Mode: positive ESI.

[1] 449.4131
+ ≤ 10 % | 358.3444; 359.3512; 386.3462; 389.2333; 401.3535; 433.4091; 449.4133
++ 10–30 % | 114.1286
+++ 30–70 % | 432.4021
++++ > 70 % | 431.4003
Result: Mass differences fit H2O to 431.4003. Low-mass fragments fit 114.1286 C7H16N+. No confident formula. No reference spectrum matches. Observed at 9.0 min.

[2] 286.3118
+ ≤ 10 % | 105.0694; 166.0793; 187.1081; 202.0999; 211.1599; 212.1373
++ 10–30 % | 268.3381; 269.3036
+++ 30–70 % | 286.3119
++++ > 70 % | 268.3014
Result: Tentatively the lipid SPB 18:0;O (C18H39NO, [M+H]+). Observed at 9.0 min.
Annotated peaks: 268.3014 = C18H38N+; 286.3119 = C18H40NO+ precursor

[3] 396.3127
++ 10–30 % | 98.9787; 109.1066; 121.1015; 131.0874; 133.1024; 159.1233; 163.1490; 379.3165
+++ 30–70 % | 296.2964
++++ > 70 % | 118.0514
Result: Tentative composition C23H42NO4+. Observed at 9.0 min.
Annotated peaks: 118.0514 = C4H8NO3+; 121.1015 = C9H13+; 131.0874 = C10H11+; 133.1024 = C10H13+; 163.1490 = C12H19+; 296.2964 = C19H38NO+

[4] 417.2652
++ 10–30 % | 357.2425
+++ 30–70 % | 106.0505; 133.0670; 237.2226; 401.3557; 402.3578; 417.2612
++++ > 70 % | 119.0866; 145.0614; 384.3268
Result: Mass differences fit C2H4O2 to 357.2425. No confident formula. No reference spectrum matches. Observed at 9.0 min.

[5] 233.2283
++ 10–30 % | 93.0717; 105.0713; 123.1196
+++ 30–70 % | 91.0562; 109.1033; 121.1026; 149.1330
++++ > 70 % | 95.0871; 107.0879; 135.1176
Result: Tentative composition C17H29+. Observed at 9.1 min.
Annotated peaks: 91.0562 = C7H7+; 93.0717 = C7H9+; 95.0871 = C7H11+; 105.0713 = C8H9+; 109.1033 = C8H13+; 121.1026 = C9H13+; 135.1176 = C10H15+; 149.1330 = C11H17+

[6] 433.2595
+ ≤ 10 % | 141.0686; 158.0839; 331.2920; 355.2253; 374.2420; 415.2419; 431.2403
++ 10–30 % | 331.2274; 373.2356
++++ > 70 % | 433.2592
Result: Tentative composition C25H37O6+. A better scan would help confirm this. Observed at 9.1 min.
Chance of each structure for C25H36O6 [M+H]+: CC(=O)OC1CC2(C)C(C(C)=O)CCC2C2CCC3CC4(CC(=O)C3(C)C12)OCCO4 0.15; other 0.85
Annotated peaks: 141.0686 = C11H9+; 331.2274 = C21H31O3+; 355.2253 = C23H31O3+; 373.2356 = C23H33O4+; 433.2592 = C25H37O6+ precursor

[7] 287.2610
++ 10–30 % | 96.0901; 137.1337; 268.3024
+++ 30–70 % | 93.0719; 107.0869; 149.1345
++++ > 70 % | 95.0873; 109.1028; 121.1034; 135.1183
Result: Tentative composition C17H35O3+. A better scan would help confirm this. Observed at 9.1 min.
Annotated peaks: 93.0719 = C7H9+; 95.0873 = C7H11+; 107.0869 = C8H11+; 109.1028 = C8H13+; 121.1034 = C9H13+; 135.1183 = C10H15+; 137.1337 = C10H17+; 149.1345 = C11H17+

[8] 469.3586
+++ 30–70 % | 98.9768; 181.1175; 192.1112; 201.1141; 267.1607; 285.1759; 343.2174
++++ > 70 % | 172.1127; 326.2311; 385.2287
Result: No confident formula. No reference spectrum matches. Observed at 9.1 min.

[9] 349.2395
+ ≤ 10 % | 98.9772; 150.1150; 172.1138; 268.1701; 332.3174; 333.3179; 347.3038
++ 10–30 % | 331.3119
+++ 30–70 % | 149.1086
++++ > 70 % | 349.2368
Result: No confident formula. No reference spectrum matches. Observed at 9.1 min.

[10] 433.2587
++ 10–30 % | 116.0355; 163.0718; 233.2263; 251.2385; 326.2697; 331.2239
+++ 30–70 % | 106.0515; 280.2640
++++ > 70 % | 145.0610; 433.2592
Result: No confident formula. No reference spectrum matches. Observed at 9.3 min.

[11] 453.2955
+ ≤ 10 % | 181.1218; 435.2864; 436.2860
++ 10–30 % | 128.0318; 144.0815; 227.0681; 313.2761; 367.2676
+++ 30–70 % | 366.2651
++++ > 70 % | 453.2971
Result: [M+Na]+ of C22H42N2O6; a weak lead is N-3-hydroxy-13-methyl-hexadecanoyl glycyl-serine, CC(C)CCCCCCCCCCCC(O)CC(=O)NCC(=O)NC(CO)C(=O)O or something close to it. Likely class: Carboxylic acids and derivatives. This ion alone may not settle the call. Observed at 9.3 min.
Annotated peaks: 128.0318 = C3H7NNaO3+; 144.0815 = C10H10N+; 313.2761 = C19H37O3+; 435.2864 = C22H40N2NaO5+; 453.2971 = C22H42N2NaO6+ precursor

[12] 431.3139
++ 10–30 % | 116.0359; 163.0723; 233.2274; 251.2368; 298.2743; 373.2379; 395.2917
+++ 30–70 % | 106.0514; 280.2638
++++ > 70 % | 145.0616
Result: [M+H]+ of C22H42N2O6; a weak lead is N-3-hydroxy-13-methyl-hexadecanoyl glycyl-serine, CC(C)CCCCCCCCCCCC(O)CC(=O)NCC(=O)NC(CO)C(=O)O or something close to it. Likely class: Carboxylic acids and derivatives. Observed at 9.3 min.
Chance of each structure for C22H42N2O6 [M+H]+: N-3-hydroxy-13-methyl-hexadecanoyl glycyl-serine, CC(C)CCCCCCCCCCCC(O)CC(=O)NCC(=O)NC(CO)C(=O)O 0.64; CCCCCCCCCCCCCCC(O)CC(=O)NCC(=O)NC(CO)C(=O)O (in silico) 0.04; other 0.32
Annotated peaks: 106.0514 = C3H8NO3+; 116.0359 = C4H6NO3+; 145.0616 = C5H9N2O3+; 163.0723 = C5H11N2O4+; 233.2274 = C17H29+; 251.2368 = C17H31O+; 280.2638 = C18H34NO+; 298.2743 = C18H36NO2+; 373.2379 = C18H33N2O6+; 395.2917 = C22H39N2O4+

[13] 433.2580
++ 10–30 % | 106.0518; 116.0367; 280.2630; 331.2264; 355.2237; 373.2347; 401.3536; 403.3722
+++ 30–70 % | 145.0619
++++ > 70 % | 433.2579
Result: Mass differences fit C2H4O2 to 373.2347. No confident formula. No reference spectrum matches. Observed at 9.4 min.

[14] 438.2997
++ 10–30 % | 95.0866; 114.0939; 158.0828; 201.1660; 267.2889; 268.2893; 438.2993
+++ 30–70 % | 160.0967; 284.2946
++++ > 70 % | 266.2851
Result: Tentatively the lipid LPE O-16:1 (C21H44NO6P, [M+H]+). Observed at 9.4 min.
Annotated peaks: 95.0866 = C7H11+; 158.0828 = C7H12NO3+; 160.0967 = C7H14NO3+; 201.1660 = C15H21+; 266.2851 = C18H36N+; 284.2946 = C18H38NO+; 438.2993 = C21H45NO6P+ precursor

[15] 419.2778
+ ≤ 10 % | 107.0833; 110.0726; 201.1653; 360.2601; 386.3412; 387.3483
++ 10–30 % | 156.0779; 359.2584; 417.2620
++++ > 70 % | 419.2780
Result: Mass differences fit C2H4O2 to 359.2584. No confident formula. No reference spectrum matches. Observed at 9.4 min.

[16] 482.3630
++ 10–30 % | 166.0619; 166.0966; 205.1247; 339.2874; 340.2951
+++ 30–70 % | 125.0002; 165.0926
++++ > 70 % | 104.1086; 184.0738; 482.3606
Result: Probably LPC O-16:0, C24H52NO6P, as [M+H]+. Observed at 9.4 min.
Annotated peaks: 104.1086 = C5H14NO+; 125.0002 = C2H6O4P+; 165.0926 = C10H13O2+; 166.0619 = C5H13NO3P+; 184.0738 = C5H15NO4P+; 205.1247 = C13H17O2+; 339.2874 = C21H39O3+; 482.3606 = C24H53NO6P+ precursor

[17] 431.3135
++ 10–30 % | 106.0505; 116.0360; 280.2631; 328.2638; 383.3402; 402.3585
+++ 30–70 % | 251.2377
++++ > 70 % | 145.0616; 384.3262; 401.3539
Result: Tentative composition C27H43O4+. A better scan would help confirm this. Some main peaks are unassigned, so the spectrum may be mixed. Observed at 9.4 min.

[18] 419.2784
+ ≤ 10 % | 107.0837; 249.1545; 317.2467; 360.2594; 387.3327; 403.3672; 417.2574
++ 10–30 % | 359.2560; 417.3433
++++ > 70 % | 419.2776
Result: Tentative composition C23H40NaO5+. A better scan would help confirm this. Observed at 9.4 min.

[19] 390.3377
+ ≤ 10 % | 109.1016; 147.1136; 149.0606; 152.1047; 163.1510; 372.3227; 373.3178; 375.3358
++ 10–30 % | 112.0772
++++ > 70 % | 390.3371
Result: Candidate ion formulas, none certain: C25H44NO2+ 0.28. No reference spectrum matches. Observed at 9.4 min.

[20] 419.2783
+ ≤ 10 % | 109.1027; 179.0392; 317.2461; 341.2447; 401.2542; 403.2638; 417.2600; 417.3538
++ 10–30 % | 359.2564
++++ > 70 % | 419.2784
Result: Tentative composition C23H40NaO5+. A better scan would help confirm this. Observed at 9.5 min.

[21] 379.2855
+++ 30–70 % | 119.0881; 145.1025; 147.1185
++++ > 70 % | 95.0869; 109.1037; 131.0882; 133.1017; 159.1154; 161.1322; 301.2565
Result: Tentative composition C23H39O4+. Observed at 9.5 min.
Annotated peaks: 95.0869 = C7H11+; 133.1017 = C10H13+; 145.1025 = C11H13+; 147.1185 = C11H15+; 161.1322 = C12H17+; 301.2565 = C21H33O+

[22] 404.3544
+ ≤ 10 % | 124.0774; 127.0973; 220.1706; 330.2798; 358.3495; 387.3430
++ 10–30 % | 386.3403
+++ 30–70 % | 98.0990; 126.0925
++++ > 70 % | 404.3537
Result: Tentative composition C26H46NO2+. Observed at 9.5 min.
Annotated peaks: 124.0774 = C7H10NO+; 126.0925 = C7H12NO+; 220.1706 = C14H22NO+; 330.2798 = C22H36NO+; 358.3495 = C25H44N+; 386.3403 = C26H44NO+; 404.3537 = C26H46NO2+ precursor

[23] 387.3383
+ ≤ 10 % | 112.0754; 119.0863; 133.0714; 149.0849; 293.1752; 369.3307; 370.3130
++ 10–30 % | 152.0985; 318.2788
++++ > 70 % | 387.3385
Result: Mass differences fit NH3 to 370.3130, H2O to 369.3307. No confident formula. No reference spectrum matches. Observed at 9.6 min.

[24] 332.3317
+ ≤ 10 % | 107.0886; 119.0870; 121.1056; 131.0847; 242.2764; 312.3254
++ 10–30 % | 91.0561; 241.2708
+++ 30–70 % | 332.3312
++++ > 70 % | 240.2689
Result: [M]+ of C23H42N; a weak lead is Benzyl-dimethyl-tetradecylammonium, CCCCCCCCCCCCCC[N+](C)(C)Cc1ccccc1 or something close to it. Likely class: Benzene and substituted derivatives. A better scan would help confirm this. Observed at 9.6 min.
Chance of each structure: Benzyl-dimethyl-tetradecylammonium, CCCCCCCCCCCCCC[N+](C)(C)Cc1ccccc1 as [M]+ 0.52; N-benzylhexadecan-1-amine, CCCCCCCCCCCCCCCCNCc1ccccc1 as [M+H]+ 0.03; Piptamine(antibiotic), CCCCCCCCCCCCCCCN(C)Cc1ccccc1 as [M+H]+ 0.03; other 0.42
Annotated peaks: 91.0561 = C7H7+; 119.0870 = C9H11+; 131.0847 = C10H11+; 240.2689 = C16H34N+; 332.3312 = C23H42N+ precursor

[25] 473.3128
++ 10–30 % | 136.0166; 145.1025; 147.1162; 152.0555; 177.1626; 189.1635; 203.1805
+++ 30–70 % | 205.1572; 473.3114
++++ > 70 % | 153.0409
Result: No confident formula. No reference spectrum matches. Observed at 9.8 min.

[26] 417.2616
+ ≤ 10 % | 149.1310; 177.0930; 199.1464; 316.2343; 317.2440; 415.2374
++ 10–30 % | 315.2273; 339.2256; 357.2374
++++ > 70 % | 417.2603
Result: Tentative composition C23H38NaO5+. Observed at 9.8 min.
Annotated peaks: 177.0930 = C11H13O2+; 315.2273 = C19H32NaO2+; 317.2440 = C19H34NaO2+; 357.2374 = C21H34NaO3+; 417.2603 = C23H38NaO5+ precursor

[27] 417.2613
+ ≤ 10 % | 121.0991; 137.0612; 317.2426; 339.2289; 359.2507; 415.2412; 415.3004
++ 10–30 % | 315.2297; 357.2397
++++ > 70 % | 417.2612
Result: Tentative composition C23H38NaO5+. Observed at 9.8 min.
Annotated peaks: 137.0612 = C8H9O2+; 317.2426 = C19H34NaO2+; 339.2289 = C21H32NaO2+; 357.2397 = C21H34NaO3+; 417.2612 = C23H38NaO5+ precursor

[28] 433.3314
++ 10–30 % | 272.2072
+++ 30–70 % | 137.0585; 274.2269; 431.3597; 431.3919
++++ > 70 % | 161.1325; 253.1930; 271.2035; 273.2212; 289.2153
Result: Tentative composition C27H45O4+. Observed at 9.9 min.
Chance of each structure for C27H44O4 [M+H]+: Gitogenin, CC1CCC2(OC1)OC1CC3C4CCC5CC(O)C(O)CC5(C)C4CCC3(C)C1C2C 0.25; Rockogenin, CC1CCC2(OC1)OC1CC3C4CCC5CC(O)CCC5(C)C4CC(O)C3(C)C1C2C 0.05; CC1COC(C2(O)OC3CC4C5CCC6CC(O)CCC6(C)C5CCC4(C)C3C2C)C1 0.04; CC1CCC2(OC1)OC1CC3C4CC(O)C5CCC(O)CC5(C)C4CCC3(C)C1C2C 0.04; Digalogenin, CC1CCC2(OC1)OC1C(O)C3C4CCC5CC(O)CCC5(C)C4CCC3(C)C1C2C 0.03; other 0.59
Annotated peaks: 137.0585 = C8H9O2+; 161.1325 = C12H17+; 271.2035 = C19H27O+; 273.2212 = C19H29O+; 289.2153 = C19H29O2+

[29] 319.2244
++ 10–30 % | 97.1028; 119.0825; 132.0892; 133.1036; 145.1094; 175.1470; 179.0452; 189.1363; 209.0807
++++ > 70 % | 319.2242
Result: Composition C18H32NaO3+; not identified further. This ion alone may not settle the call. Observed at 10.0 min.

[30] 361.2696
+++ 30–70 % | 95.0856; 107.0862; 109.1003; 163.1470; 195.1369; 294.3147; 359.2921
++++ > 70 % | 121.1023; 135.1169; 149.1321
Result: Low-mass fragments fit 121.1023 C9H13+. Candidate ion formulas, none certain: C18H37N2O5+ 0.30. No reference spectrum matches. Observed at 10.1 min.

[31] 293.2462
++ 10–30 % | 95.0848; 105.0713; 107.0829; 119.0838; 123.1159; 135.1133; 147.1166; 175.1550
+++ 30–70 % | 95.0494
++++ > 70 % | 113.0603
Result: Candidate ion formulas, none certain: C19H33O2+ 0.28. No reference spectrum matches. Observed at 10.2 min.

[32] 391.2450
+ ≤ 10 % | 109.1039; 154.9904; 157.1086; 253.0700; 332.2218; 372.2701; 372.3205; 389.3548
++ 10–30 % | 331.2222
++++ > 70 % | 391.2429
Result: Mass differences fit C2H4O2 to 331.2222. No confident formula. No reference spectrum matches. Observed at 10.2 min.

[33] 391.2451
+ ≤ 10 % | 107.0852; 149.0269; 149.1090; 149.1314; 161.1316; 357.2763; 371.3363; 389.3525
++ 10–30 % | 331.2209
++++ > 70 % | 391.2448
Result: Mass differences fit C2H4O2 to 331.2209. Candidate ion formulas, none certain: C18H35N2O7+ 0.37. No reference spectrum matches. Observed at 10.2 min.

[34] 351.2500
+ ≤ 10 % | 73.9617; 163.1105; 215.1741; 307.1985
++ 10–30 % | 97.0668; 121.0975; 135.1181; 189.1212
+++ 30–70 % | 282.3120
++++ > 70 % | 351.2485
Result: Low-mass fragments fit 135.1181 C10H15+, 97.0668 C6H9O+. No confident formula. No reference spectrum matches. Observed at 10.2 min.

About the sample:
Species: Homo sapiens
Instrument: maXis
Study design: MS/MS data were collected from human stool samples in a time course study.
Material: stool
Method: maXis instrument, MS/MS
Dataset: Human Stool Study from Human Stool
Accession: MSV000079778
